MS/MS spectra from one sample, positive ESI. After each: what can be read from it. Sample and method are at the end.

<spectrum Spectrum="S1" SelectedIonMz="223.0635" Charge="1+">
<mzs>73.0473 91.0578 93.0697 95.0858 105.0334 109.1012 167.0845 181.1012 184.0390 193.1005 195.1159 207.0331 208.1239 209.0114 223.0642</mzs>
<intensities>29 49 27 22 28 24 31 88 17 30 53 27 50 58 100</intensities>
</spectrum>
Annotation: Fragments with one fitting formula: 105.0334 C7H5O+, 95.0858 C7H11+, 93.0697 C7H9+. Often a marker: 105.0334 (benzoyl); isomers are possible. It comes off at 562 s.

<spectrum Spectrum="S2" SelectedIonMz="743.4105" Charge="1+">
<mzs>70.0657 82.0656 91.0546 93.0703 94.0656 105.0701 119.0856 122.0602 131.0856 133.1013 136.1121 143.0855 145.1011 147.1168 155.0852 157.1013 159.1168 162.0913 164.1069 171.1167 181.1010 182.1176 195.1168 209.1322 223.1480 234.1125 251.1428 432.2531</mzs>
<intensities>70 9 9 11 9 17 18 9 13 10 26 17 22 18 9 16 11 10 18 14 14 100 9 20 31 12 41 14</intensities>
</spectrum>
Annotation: Tentative composition C40H59N2O11+. It comes off at 565 s.
Peaks: m/z 70.0657 C4H8N+; m/z 82.0656 C5H8N+; m/z 91.0546 C7H7+; m/z 93.0703 C7H9+; m/z 94.0656 C6H8N+; m/z 105.0701 C8H9+; m/z 119.0856 C9H11+; m/z 122.0602 C7H8NO+; m/z 131.0856 C10H11+; m/z 133.1013 C10H13+; m/z 136.1121 C9H14N+; m/z 143.0855 C11H11+; m/z 145.1011 C11H13+; m/z 147.1168 C11H15+; m/z 155.0852 C12H11+; m/z 157.1013 C12H13+; m/z 159.1168 C12H15+; m/z 162.0913 C10H12NO+; m/z 164.1069 C10H14NO+; m/z 171.1167 C13H15+; m/z 181.1010 C14H13+; m/z 182.1176 C10H16NO2+; m/z 195.1168 C15H15+; m/z 209.1322 C16H17+; m/z 223.1480 C17H19+; m/z 234.1125 C13H16NO3+; m/z 251.1428 C18H19O+; m/z 432.2531 C28H34NO3+

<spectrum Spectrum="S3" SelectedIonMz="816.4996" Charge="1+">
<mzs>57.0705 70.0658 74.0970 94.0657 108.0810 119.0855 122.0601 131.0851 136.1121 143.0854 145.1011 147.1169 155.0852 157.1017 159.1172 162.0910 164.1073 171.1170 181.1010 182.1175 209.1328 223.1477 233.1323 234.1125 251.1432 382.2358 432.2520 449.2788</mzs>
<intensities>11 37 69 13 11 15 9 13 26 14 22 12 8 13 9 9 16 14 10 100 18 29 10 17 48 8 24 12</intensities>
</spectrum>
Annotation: Fragments with one fitting formula: 171.1170 C13H15+, 164.1073 C10H14NO+, 159.1172 C12H15+, 157.1017 C12H13+, 147.1169 C11H15+, 145.1011 C11H13+, 143.0854 C11H11+, 136.1121 C9H14N+, 122.0601 C7H8NO+, 119.0855 C9H11+, 108.0810 C7H10N+, 94.0657 C6H8N+, 74.0970 C4H12N+, 70.0658 C4H8N+, 57.0705 C4H9+. Often a marker: 70.0658 (proline immonium); isomers are possible. It comes off at 566 s.

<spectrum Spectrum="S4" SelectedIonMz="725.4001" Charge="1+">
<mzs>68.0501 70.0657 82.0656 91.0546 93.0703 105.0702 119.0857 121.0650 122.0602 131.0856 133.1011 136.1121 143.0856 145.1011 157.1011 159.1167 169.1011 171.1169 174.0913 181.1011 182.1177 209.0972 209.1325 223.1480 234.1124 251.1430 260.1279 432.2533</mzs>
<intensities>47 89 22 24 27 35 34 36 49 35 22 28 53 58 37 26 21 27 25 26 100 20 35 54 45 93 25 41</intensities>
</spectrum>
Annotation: Tentative composition C40H57N2O10+. It comes off at 567 s.
Peaks: m/z 68.0501 C4H6N+; m/z 70.0657 C4H8N+; m/z 82.0656 C5H8N+; m/z 91.0546 C7H7+; m/z 93.0703 C7H9+; m/z 105.0702 C8H9+; m/z 119.0857 C9H11+; m/z 121.0650 C8H9O+; m/z 122.0602 C7H8NO+; m/z 131.0856 C10H11+; m/z 133.1011 C10H13+; m/z 136.1121 C9H14N+; m/z 143.0856 C11H11+; m/z 145.1011 C11H13+; m/z 157.1011 C12H13+; m/z 159.1167 C12H15+; m/z 169.1011 C13H13+; m/z 171.1169 C13H15+; m/z 174.0913 C11H12NO+; m/z 181.1011 C14H13+; m/z 182.1177 C10H16NO2+; m/z 209.0972 C15H13O+; m/z 209.1325 C16H17+; m/z 223.1480 C17H19+; m/z 234.1124 C13H16NO3+; m/z 251.1430 C18H19O+; m/z 260.1279 C15H18NO3+; m/z 432.2533 C28H34NO3+

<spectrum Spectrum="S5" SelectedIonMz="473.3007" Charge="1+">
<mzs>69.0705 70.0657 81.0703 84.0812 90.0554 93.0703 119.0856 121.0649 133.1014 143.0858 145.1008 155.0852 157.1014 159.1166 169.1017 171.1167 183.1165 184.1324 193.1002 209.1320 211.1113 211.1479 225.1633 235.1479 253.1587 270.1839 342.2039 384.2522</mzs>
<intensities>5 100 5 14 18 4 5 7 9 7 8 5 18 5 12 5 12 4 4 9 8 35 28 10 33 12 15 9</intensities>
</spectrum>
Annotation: Fragments with one fitting formula: 171.1167 C13H15+, 169.1017 C13H13+, 157.1014 C12H13+, 143.0858 C11H11+, 133.1014 C10H13+, 121.0649 C8H9O+, 90.0554 C3H8NO2+, 84.0812 C5H10N+, 81.0703 C6H9+, 70.0657 C4H8N+, 69.0705 C5H9+. Often a marker: 70.0657 (proline immonium); isomers are possible. It comes off at 572 s.

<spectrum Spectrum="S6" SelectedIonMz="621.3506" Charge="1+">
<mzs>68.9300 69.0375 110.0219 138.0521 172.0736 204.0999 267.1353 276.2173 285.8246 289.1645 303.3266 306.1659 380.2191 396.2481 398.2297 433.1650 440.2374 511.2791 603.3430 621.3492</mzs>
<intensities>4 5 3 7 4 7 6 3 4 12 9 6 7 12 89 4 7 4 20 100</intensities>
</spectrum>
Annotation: Ion C34H50N2NaO7+, likely [M+Na]+ of C34H50N2O7; structure open. It comes off at 573 s.
Peaks: m/z 138.0521 C5H9NNaO2+; m/z 172.0736 C9H11NNaO+; m/z 204.0999 C10H15NNaO2+; m/z 289.1645 C14H25O6+; m/z 398.2297 C21H34O7+•; m/z 511.2791 C27H40N2NaO6+; m/z 603.3430 C34H48N2NaO6+ (H2O lost); m/z 621.3492 precursor

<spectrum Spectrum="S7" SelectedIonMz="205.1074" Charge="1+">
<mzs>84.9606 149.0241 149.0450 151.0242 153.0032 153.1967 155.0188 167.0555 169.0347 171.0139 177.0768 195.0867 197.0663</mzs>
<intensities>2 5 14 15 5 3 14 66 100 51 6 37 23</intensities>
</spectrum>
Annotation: Neutral losses: C4H8 to 149.0450. Fragments with one fitting formula: 149.0450 C5H9O5+. It comes off at 589 s.

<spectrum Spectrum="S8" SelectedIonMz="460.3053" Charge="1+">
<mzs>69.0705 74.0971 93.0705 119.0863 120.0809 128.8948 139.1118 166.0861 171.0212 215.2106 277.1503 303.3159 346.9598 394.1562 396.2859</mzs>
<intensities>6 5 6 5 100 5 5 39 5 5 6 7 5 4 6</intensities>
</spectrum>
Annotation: Ion C27H42NO5+, likely [M+H]+ of C27H41NO5; structure open. Class: Carboxylic acids and derivatives. It comes off at 602 s.
Peaks: m/z 69.0705 C5H9+; m/z 74.0971 C4H12N+; m/z 93.0705 C7H9+; m/z 119.0863 C9H11+; m/z 120.0809 C8H10N+; m/z 139.1118 C9H15O+; m/z 166.0861 C9H12NO2+

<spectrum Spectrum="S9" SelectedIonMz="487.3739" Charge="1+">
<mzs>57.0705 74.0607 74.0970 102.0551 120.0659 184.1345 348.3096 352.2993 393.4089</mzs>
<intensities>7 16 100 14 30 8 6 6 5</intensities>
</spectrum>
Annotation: Tentative composition C26H51N2O6+. It comes off at 609 s.
Possible structures for C26H50N2O6 [M+H]+ (probability): CCCCCCCCCCCCCC(=O)NC(C(=O)NC(C(=O)O)C(O)CCCCC)C(C)O: 14%; none of these: 86%
Peaks: m/z 57.0705 C4H9+; m/z 74.0607 C3H8NO+; m/z 74.0970 C4H12N+; m/z 102.0551 C4H8NO2+; m/z 120.0659 C4H10NO3+; m/z 184.1345 C10H18NO2+

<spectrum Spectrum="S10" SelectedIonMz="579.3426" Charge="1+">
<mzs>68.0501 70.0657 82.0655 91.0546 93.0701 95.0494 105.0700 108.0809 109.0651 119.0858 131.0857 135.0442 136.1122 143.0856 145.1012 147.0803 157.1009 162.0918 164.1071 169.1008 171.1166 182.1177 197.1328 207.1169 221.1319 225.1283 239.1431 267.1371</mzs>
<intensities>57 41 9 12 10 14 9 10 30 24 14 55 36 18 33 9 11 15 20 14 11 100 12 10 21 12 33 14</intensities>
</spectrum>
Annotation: Tentative composition C34H47N2O6+. It comes off at 609 s.
Peaks: m/z 68.0501 C4H6N+; m/z 70.0657 C4H8N+; m/z 82.0655 C5H8N+; m/z 91.0546 C7H7+; m/z 93.0701 C7H9+; m/z 95.0494 C6H7O+; m/z 105.0700 C8H9+; m/z 108.0809 C7H10N+; m/z 109.0651 C7H9O+; m/z 119.0858 C9H11+; m/z 131.0857 C10H11+; m/z 135.0442 C8H7O2+; m/z 136.1122 C9H14N+; m/z 143.0856 C11H11+; m/z 145.1012 C11H13+; m/z 147.0803 C10H11O+; m/z 157.1009 C12H13+; m/z 162.0918 C10H12NO+; m/z 164.1071 C10H14NO+; m/z 169.1008 C13H13+; m/z 171.1166 C13H15+; m/z 182.1177 C10H16NO2+; m/z 197.1328 C15H17+; m/z 207.1169 C16H15+; m/z 225.1283 C16H17O+; m/z 239.1431 C17H19O+

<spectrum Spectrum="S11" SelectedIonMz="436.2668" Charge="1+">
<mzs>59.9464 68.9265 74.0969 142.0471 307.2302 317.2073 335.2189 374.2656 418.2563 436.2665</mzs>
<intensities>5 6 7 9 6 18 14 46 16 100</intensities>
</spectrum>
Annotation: Ion C22H39NNaO6+, likely [M+Na]+ of C22H39NO6; structure open. It comes off at 610 s.

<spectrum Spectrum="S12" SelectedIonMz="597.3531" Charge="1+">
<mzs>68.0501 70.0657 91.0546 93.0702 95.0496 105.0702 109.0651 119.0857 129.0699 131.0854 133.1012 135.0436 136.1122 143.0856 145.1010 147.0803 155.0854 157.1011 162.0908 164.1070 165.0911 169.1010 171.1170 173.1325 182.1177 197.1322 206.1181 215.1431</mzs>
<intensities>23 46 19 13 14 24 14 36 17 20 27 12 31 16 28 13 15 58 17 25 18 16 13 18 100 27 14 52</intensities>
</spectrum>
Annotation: Tentative composition C34H49N2O7+. It comes off at 610 s.
Peaks: m/z 68.0501 C4H6N+; m/z 70.0657 C4H8N+; m/z 91.0546 C7H7+; m/z 93.0702 C7H9+; m/z 95.0496 C6H7O+; m/z 105.0702 C8H9+; m/z 109.0651 C7H9O+; m/z 119.0857 C9H11+; m/z 129.0699 C10H9+; m/z 131.0854 C10H11+; m/z 133.1012 C10H13+; m/z 135.0436 C8H7O2+; m/z 136.1122 C9H14N+; m/z 143.0856 C11H11+; m/z 145.1010 C11H13+; m/z 147.0803 C10H11O+; m/z 155.0854 C12H11+; m/z 157.1011 C12H13+; m/z 162.0908 C10H12NO+; m/z 164.1070 C10H14NO+; m/z 165.0911 C10H13O2+; m/z 169.1010 C13H13+; m/z 171.1170 C13H15+; m/z 173.1325 C13H17+; m/z 182.1177 C10H16NO2+; m/z 197.1322 C15H17+; m/z 206.1181 C12H16NO2+; m/z 215.1431 C15H19O+

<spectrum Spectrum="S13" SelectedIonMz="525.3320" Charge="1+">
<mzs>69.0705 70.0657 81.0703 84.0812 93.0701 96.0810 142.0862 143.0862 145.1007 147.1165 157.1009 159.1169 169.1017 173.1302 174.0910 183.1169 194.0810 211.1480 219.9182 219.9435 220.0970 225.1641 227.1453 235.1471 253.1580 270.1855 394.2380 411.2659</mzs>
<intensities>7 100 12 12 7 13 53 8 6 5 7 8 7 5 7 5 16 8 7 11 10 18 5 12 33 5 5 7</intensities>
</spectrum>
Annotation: Fragments with one fitting formula: 169.1017 C13H13+, 159.1169 C12H15+, 143.0862 C11H11+, 142.0862 C7H12NO2+, 96.0810 C6H10N+, 93.0701 C7H9+, 84.0812 C5H10N+, 81.0703 C6H9+, 70.0657 C4H8N+. Often a marker: 70.0657 (proline immonium); isomers are possible. It comes off at 611 s.

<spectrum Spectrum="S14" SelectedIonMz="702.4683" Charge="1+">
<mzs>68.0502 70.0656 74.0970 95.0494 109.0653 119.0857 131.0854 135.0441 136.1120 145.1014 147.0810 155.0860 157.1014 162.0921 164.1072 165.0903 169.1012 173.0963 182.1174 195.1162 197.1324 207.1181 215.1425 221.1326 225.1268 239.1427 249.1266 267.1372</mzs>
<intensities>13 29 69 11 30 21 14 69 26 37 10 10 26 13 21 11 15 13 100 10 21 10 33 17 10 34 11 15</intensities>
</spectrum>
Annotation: Formula candidates: C39H64N3O8+ (97% of fragment height). Fragments with one fitting formula: 169.1012 C13H13+, 164.1072 C10H14NO+, 157.1014 C12H13+, 155.0860 C12H11+, 145.1014 C11H13+, 136.1120 C9H14N+, 131.0854 C10H11+, 119.0857 C9H11+, 109.0653 C7H9O+, 95.0494 C6H7O+, 74.0970 C4H12N+, 70.0656 C4H8N+. Often a marker: 70.0656 (proline immonium); isomers are possible. It comes off at 612 s.

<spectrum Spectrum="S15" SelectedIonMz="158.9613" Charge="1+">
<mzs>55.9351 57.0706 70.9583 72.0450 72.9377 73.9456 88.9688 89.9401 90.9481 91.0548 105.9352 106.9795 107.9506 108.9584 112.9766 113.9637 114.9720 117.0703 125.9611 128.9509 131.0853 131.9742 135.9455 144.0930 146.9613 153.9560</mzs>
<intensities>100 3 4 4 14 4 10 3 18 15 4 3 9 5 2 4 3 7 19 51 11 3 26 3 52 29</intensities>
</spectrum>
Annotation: Likely inorganic or metal-containing ion. It comes off at 612 s.

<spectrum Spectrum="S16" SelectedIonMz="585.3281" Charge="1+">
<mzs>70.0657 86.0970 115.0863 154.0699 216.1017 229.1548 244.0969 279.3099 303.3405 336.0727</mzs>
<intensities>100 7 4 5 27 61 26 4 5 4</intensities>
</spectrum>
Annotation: Formula candidates: C31H45N4O7+ (80% of fragment height). Fragments with one fitting formula: 86.0970 C5H12N+, 70.0657 C4H8N+. Often a marker: 70.0657 (proline immonium); isomers are possible. It comes off at 617 s.

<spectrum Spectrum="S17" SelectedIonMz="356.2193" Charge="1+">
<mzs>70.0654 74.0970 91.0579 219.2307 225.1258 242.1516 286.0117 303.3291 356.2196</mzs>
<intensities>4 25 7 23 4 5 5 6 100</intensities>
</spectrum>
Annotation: The ion is C20H31NNaO3+. This ion alone may not settle the call. It comes off at 617 s.

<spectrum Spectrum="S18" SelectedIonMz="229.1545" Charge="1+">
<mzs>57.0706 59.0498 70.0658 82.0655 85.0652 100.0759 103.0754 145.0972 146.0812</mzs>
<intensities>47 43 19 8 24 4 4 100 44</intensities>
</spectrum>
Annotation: Ion C11H21N2O3+, likely [M+H]+ of C11H20N2O3; structure open. It comes off at 619 s.
Possible structures for C11H20N2O3 [M+H]+ (probability): Oximoaspergillimide, CC(C)CC(=O)NC(=O)C(CC(C)C)=NO: 35%; none of these: 65%
Peaks: m/z 57.0706 C4H9+; m/z 59.0498 C3H7O+; m/z 70.0658 C4H8N+; m/z 82.0655 C5H8N+; m/z 85.0652 C5H9O+; m/z 103.0754 C5H11O2+; m/z 145.0972 C6H13N2O2+ (C5H8O lost); m/z 146.0812 C6H12NO3+ (C5H9N lost)

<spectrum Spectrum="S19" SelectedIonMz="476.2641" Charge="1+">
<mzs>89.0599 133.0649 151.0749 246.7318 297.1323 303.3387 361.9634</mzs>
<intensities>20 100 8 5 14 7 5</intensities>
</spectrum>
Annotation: Tentative composition C26H38NO7+. It comes off at 619 s.
Peaks: m/z 133.0649 C9H9O+; m/z 151.0749 C9H11O2+

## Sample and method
Source: Bacillus subtilis and Botrytis cinerea
Mass spectrometer: Q Exactive HF
Study design: Native metabolomics of exometabolomes from Bacillus subtilis, Botrytis cinerea and their co-culture, probed with Bacillus extracellular matrix proteins. The design compares the co-culture with each monoculture to study antagonism.
Treatment: co-culture
Method: native metabolomics, Q Exactive HF
Data set: 20220712- Native metabolomics
MassIVE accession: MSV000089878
